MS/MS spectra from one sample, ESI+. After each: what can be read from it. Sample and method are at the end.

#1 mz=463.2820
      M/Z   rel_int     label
   81.068         6   C6H9+
   93.068         4
   95.085         9  C7H11+
   98.984        42  H4O4P+
  107.085         5  C8H11+
  109.101         7  C8H13+
  121.101         5  C9H13+
  123.117         4  C9H15+
  127.015        44 C2H8O4P+
  133.100         4 C10H13+
  135.115         4
  147.115         5
  155.009        69 C3H8O5P+
  183.040        58 C5H12O5P+
  184.042         4
  201.052        15 C5H14O6P+
  245.221         4
  263.236         6 C18H31O+
  319.261         4 C21H35O2+
  337.274       100 C21H37O3+
  338.277        24
  339.279         4
Result: [M+H]+ of C23H43O7P; a weak lead is CCCCCC=CCC=CCCCCCCCC(=O)OCC(O)COP(=O)(O)OCC or something close to it. Likely class: Glycerophospholipids. Observed at 449 s.
Chance of each structure for C23H43O7P [M+H]+: CCCCCC=CCC=CCCCCCCCC(=O)OCC(O)COP(=O)(O)OCC (41%); CCCCCC=CCC=CCCCCCCCC(=O)OC(CO)COP(=O)(O)OCC (in silico) (5%); something else (54%)

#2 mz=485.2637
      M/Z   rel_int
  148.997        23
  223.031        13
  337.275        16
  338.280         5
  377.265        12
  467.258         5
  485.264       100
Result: [M+Na]+ of C23H43O7P; a weak lead is CCCCCC=CCC=CCCCCCCCC(=O)OCC(O)COP(=O)(O)OCC or something close to it. Observed at 449 s.

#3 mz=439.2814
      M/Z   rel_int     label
   85.100         3
   98.983        24  H4O4P+
  109.100         3
  127.014        18 C2H8O4P+
  137.002         3
  155.010        56 C3H8O5P+
  183.041        36 C5H12O5P+
  201.051         9 C5H14O6P+
  239.240         2
  313.273       100 C19H37O3+
  314.275        23
  315.278         2
Result: [M+H]+ of C21H43O7P; a weak lead is CCCCCCCCCCCCCCCC(=O)OCC(O)COP(=O)(O)OCC or something close to it. Observed at 467 s.
Chance of each structure for C21H43O7P [M+H]+: CCCCCCCCCCCCCCCC(=O)OCC(O)COP(=O)(O)OCC (69%); CCCCCCCCCCCCCCCC(=O)OCC(O)COP(=O)(OC)OC (7%); something else (24%)

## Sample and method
Source given for the study: food metagenome
MS platform: maXis
This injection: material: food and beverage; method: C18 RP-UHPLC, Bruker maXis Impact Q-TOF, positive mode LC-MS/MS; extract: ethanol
Study: Global Foodomics dataset 3500
